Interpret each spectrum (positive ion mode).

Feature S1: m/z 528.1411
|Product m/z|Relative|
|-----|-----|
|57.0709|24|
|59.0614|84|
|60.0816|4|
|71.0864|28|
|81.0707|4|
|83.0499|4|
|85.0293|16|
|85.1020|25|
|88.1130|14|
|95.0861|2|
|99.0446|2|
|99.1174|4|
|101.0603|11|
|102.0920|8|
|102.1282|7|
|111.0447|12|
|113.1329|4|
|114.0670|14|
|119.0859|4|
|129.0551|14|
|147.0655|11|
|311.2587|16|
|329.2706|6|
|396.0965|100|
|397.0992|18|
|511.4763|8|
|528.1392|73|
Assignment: Low-mass fragments fit 102.1282 C6H16N+, 88.1130 C5H14N+, 85.1020 C6H13+, 85.0293 C4H5O2+, 71.0864 C5H11+, 59.0614 C2H7N2+, 57.0709 C4H9+. Possible markers: 85.0293 (the acylcarnitine marker). RT = 1.9 min

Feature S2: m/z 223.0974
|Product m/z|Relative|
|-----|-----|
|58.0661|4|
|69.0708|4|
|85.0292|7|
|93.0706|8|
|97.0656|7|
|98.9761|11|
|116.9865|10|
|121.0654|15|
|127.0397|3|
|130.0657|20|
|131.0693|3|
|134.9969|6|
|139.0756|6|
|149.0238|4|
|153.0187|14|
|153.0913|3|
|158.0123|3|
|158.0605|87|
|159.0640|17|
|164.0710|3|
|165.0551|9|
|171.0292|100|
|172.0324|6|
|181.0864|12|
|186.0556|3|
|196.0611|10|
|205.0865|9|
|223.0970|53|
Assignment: Best ion formula, uncertain: C12H15O4+. This spectrum alone may not be enough to confirm it. Some main peaks are unassigned, so the spectrum may be mixed. RT = 2.0 min

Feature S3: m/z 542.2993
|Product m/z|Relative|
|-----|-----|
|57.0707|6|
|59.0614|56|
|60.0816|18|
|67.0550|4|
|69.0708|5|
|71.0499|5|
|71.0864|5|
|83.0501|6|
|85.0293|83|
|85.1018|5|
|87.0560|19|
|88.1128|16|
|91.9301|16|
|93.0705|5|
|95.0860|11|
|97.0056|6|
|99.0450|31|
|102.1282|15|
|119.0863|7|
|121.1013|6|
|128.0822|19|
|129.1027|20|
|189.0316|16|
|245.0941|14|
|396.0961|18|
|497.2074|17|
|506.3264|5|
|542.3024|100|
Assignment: Low-mass fragments fit 128.0822 C5H10N3O+, 119.0863 C9H11+, 102.1282 C6H16N+, 95.0860 C7H11+, 93.0705 C7H9+, 88.1128 C5H14N+, 87.0560 C3H7N2O+, 85.1018 C6H13+, 85.0293 C4H5O2+, 71.0864 C5H11+, 69.0708 C5H9+, 60.0816 C3H10N+, 59.0614 C2H7N2+, 57.0707 C4H9+. Possible markers: 85.0293 (the acylcarnitine marker). RT = 2.1 min

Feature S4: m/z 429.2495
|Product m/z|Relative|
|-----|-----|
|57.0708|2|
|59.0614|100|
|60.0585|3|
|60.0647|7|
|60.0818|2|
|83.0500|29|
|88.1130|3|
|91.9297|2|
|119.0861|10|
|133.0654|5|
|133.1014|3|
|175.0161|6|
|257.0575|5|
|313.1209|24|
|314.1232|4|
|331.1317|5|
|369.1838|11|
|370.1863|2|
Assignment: Best ion formula, uncertain: C23H33N4O4+. This spectrum alone may not be enough to confirm it. RT = 2.4 min.
Peaks:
- m/z 59.0614 C2H7N2+
- m/z 83.0500 C5H7O+
- m/z 119.0861 C9H11+
- m/z 133.0654 C9H9O+
- m/z 257.0575 C13H9N2O4+
- m/z 313.1209 C17H17N2O4+
- m/z 369.1838 C21H25N2O4+

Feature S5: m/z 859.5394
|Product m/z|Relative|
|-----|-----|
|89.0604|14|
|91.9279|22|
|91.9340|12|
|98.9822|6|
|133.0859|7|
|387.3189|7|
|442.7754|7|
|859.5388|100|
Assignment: Ion formula C43H80NaO15+; adduct and structure open. This ion alone may not settle the call. RT = 3.0 min

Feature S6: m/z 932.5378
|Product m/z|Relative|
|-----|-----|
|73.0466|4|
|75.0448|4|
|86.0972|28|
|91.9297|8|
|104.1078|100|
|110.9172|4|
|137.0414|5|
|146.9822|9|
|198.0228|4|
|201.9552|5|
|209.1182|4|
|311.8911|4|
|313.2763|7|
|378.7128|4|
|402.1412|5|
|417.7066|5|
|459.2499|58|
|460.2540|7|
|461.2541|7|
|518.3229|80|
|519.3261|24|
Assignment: Low-mass fragments fit 104.1078 C5H14NO+, 86.0972 C5H12N+. Possible markers: 104.1078 (choline), 86.0972 (leucine or isoleucine immonium). RT = 3.9 min

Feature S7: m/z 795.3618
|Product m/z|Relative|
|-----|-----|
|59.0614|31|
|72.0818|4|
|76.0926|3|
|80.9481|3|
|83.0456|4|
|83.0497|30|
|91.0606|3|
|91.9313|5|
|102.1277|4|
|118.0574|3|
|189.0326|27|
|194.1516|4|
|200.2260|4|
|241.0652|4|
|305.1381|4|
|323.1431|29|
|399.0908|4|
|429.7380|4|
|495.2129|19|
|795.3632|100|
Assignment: Low-mass fragments fit 102.1277 C6H16N+, 72.0818 C4H10N+, 59.0614 C2H7N2+. RT = 4.5 min

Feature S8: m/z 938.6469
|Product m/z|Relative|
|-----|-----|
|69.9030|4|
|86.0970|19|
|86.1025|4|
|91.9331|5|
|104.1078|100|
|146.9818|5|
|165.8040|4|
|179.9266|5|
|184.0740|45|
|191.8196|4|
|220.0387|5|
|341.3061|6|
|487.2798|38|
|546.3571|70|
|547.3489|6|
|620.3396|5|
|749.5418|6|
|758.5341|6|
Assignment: Low-mass fragments fit 104.1078 C5H14NO+, 86.0970 C5H12N+. Possible markers: 104.1078 (choline). RT = 5.0 min

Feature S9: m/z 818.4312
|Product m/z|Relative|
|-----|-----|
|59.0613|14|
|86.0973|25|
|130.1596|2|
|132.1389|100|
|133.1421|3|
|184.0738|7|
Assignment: Low-mass fragments fit 132.1389 C7H18NO+, 86.0973 C5H12N+, 59.0613 C2H7N2+. RT = 5.2 min

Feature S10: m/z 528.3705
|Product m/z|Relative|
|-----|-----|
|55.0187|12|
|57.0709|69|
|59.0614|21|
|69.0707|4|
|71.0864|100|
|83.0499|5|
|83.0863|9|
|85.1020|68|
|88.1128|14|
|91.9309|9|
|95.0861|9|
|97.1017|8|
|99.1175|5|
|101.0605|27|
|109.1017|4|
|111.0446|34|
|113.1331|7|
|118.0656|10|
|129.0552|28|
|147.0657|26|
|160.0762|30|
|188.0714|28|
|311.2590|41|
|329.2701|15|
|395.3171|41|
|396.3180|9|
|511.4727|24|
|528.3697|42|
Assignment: Tentative formulas, best first: C32H50NO5+, score 0.60. Assuming C32H50NO5+: fragment formulas: 395.3171 C24H43O4+, 329.2701 C19H37O4+, 311.2590 C19H35O3+, 188.0714 C11H10NO2+, 160.0762 C10H10NO+, 147.0657 C6H11O4+, 129.0552 C6H9O3+, 118.0656 C8H8N+, 113.1331 C8H17+, 111.0446 C6H7O2+, 109.1017 C8H13+, 101.0605 C5H9O2+, 99.1175 C7H15+, 97.1017 C7H13+, 95.0861 C7H11+, 88.1128 C5H14N+, 85.1020 C6H13+, 83.0863 C6H11+, 83.0499 C5H7O+, 71.0864 C5H11+, 57.0709 C4H9+, 55.0187 C3H3O+. RT = 7.1 min

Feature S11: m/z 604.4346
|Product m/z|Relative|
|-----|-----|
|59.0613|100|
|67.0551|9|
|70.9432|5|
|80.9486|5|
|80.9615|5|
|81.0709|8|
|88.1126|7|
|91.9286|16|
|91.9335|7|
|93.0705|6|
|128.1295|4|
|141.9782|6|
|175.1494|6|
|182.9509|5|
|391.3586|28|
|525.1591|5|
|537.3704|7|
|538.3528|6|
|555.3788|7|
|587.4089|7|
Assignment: Tentative formulas, best first: C34H58N3O6+, score 0.23. Low-mass fragments fit 93.0705 C7H9+, 88.1126 C5H14N+, 81.0709 C6H9+, 67.0551 C5H7+, 59.0613 C2H7N2+. RT = 7.2 min

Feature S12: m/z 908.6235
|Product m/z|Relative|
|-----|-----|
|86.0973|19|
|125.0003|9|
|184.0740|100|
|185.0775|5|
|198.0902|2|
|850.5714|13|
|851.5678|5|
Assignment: A weak lead: PC 46:11, C54H86NO8P, [M+H]+. RT = 11.4 min.
Peaks:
- m/z 86.0973 C5H12N+
- m/z 125.0003 C2H6O4P+
- m/z 851.5678 C51H80O8P+

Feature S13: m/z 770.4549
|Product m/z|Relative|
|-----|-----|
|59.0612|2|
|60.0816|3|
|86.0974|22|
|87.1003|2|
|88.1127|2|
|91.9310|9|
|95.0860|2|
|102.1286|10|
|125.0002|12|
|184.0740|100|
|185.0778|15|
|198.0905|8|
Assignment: Low-mass fragments fit 102.1286 C6H16N+, 86.0974 C5H12N+. RT = 11.6 min

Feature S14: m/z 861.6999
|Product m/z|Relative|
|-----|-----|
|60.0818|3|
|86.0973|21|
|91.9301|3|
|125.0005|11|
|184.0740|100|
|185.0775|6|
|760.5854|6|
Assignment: Likely formula C48H94NO8P ([M+NH4]+, ion C48H98N2O8P+). RT = 12.9 min.
Peaks:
- m/z 86.0973 C5H12N+
- m/z 125.0005 C2H6O4P+
- m/z 760.5854 C42H83NO8P+

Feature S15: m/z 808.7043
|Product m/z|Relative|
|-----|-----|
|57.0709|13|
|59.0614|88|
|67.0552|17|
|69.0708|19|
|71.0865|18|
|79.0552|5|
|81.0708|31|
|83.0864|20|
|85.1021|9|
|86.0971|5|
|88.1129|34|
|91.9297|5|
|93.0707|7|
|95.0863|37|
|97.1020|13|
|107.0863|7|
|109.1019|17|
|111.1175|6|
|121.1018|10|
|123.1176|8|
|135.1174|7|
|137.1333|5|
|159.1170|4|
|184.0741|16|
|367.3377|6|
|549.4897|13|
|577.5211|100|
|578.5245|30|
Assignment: Low-mass fragments fit 135.1174 C10H15+, 123.1176 C9H15+, 121.1018 C9H13+, 111.1175 C8H15+, 109.1019 C8H13+, 107.0863 C8H11+, 97.1020 C7H13+, 95.0863 C7H11+, 93.0707 C7H9+, 88.1129 C5H14N+, 86.0971 C5H12N+, 85.1021 C6H13+, 83.0864 C6H11+, 81.0708 C6H9+, 71.0865 C5H11+, 69.0708 C5H9+, 67.0552 C5H7+, 59.0614 C2H7N2+, 57.0709 C4H9+. RT = 15.4 min

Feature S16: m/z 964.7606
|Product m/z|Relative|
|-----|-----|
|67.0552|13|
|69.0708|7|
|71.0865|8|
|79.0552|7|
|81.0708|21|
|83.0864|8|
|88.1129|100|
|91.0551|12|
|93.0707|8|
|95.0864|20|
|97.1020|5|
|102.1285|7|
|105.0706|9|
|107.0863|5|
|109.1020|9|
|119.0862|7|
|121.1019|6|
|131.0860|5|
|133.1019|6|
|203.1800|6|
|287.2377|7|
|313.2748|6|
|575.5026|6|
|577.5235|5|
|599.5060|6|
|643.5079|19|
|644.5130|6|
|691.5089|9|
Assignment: Low-mass fragments fit 133.1019 C10H13+, 121.1019 C9H13+, 119.0862 C9H11+, 109.1020 C8H13+, 105.0706 C8H9+, 102.1285 C6H16N+, 95.0864 C7H11+, 93.0707 C7H9+, 91.0551 C7H7+, 88.1129 C5H14N+, 83.0864 C6H11+, 81.0708 C6H9+, 79.0552 C6H7+, 71.0865 C5H11+, 69.0708 C5H9+, 67.0552 C5H7+. RT = 15.8 min

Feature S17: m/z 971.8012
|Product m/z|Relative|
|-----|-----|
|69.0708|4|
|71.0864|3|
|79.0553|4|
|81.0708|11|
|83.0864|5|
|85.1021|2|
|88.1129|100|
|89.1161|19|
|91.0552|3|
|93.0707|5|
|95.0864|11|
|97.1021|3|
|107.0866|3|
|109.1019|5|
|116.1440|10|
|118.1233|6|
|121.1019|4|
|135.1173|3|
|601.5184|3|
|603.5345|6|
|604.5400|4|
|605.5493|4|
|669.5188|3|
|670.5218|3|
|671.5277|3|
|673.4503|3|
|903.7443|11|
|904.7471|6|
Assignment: Losses from the precursor: C5H8 to 903.7443. Low-mass fragments fit 118.1233 C6H16NO+, 116.1440 C7H18N+, 109.1019 C8H13+, 95.0864 C7H11+, 88.1129 C5H14N+, 81.0708 C6H9+. RT = 16.2 min

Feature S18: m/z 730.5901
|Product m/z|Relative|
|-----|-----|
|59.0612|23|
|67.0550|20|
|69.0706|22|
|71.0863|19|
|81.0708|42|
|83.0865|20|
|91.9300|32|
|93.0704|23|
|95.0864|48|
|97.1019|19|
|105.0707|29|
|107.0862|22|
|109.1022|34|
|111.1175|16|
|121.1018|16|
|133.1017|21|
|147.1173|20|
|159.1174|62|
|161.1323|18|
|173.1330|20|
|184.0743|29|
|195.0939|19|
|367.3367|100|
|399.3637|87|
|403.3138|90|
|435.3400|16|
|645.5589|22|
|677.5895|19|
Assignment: Low-mass fragments fit 159.1174 C12H15+, 147.1173 C11H15+, 133.1017 C10H13+, 121.1018 C9H13+, 111.1175 C8H15+, 109.1022 C8H13+, 107.0862 C8H11+, 105.0707 C8H9+, 97.1019 C7H13+, 95.0864 C7H11+, 93.0704 C7H9+, 83.0865 C6H11+, 81.0708 C6H9+, 71.0863 C5H11+, 69.0706 C5H9+, 67.0550 C5H7+, 59.0612 C2H7N2+. RT = 16.4 min

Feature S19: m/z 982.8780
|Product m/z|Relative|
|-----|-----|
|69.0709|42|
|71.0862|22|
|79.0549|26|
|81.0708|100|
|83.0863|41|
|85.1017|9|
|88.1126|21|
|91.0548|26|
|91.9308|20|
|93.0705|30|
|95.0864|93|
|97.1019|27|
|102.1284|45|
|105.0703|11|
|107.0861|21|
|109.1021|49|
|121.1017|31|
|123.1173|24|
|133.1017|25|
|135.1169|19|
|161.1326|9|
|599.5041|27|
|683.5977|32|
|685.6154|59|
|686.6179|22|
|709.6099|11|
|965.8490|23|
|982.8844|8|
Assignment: Ion formula C63H116NO6+; adduct and structure open. Class: Glycerolipids. A better scan would help confirm this. RT = 17.1 min.
Peaks:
- m/z 69.0709 C5H9+
- m/z 71.0862 C5H11+
- m/z 79.0549 C6H7+
- m/z 81.0708 C6H9+
- m/z 83.0863 C6H11+
- m/z 85.1017 C6H13+
- m/z 91.0548 C7H7+
- m/z 93.0705 C7H9+
- m/z 95.0864 C7H11+
- m/z 97.1019 C7H13+
- m/z 105.0703 C8H9+
- m/z 107.0861 C8H11+
- m/z 109.1021 C8H13+
- m/z 121.1017 C9H13+
- m/z 123.1173 C9H15+
- m/z 133.1017 C10H13+
- m/z 135.1169 C10H15+
- m/z 161.1326 C12H17+
- m/z 599.5041 C39H67O4+
- m/z 683.5977 C45H79O4+
- m/z 685.6154 C45H81O4+
- m/z 709.6099 C46H79NO4+•
- m/z 982.8844 C63H116NO6+ precursor

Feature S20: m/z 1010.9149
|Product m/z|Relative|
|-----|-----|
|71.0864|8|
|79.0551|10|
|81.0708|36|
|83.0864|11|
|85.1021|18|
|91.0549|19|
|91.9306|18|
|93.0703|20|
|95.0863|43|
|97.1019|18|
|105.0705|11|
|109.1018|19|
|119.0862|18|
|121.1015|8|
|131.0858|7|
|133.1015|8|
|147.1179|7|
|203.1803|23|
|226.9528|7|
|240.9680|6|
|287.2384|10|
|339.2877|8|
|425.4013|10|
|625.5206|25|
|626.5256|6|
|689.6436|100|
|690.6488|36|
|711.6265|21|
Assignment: Ion formula C65H120NO6+; adduct and structure open. Class: Glycerolipids. RT = 17.5 min.
Peaks:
- m/z 71.0864 C5H11+
- m/z 79.0551 C6H7+
- m/z 81.0708 C6H9+
- m/z 83.0864 C6H11+
- m/z 85.1021 C6H13+
- m/z 91.0549 C7H7+
- m/z 93.0703 C7H9+
- m/z 95.0863 C7H11+
- m/z 97.1019 C7H13+
- m/z 105.0705 C8H9+
- m/z 109.1018 C8H13+
- m/z 119.0862 C9H11+
- m/z 121.1015 C9H13+
- m/z 131.0858 C10H11+
- m/z 133.1015 C10H13+
- m/z 147.1179 C11H15+
- m/z 203.1803 C15H23+
- m/z 287.2384 C20H31O+
- m/z 425.4013 C27H53O3+
- m/z 625.5206 C41H69O4+

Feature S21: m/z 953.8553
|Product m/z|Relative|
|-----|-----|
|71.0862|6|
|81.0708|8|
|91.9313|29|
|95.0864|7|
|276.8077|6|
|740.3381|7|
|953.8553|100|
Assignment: Ion formula C60H114NaO6+; adduct and structure open. This ion alone may not settle the call. RT = 17.8 min

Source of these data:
Source: Homo sapiens
Instrument: Q-Exactive
Study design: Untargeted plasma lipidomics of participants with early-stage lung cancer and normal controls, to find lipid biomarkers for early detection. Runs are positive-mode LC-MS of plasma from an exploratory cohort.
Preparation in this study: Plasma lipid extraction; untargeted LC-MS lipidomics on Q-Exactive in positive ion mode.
Method: positive mode LC-MS, Q-Exactive
Clinical group: normal control
Material: plasma
Dataset: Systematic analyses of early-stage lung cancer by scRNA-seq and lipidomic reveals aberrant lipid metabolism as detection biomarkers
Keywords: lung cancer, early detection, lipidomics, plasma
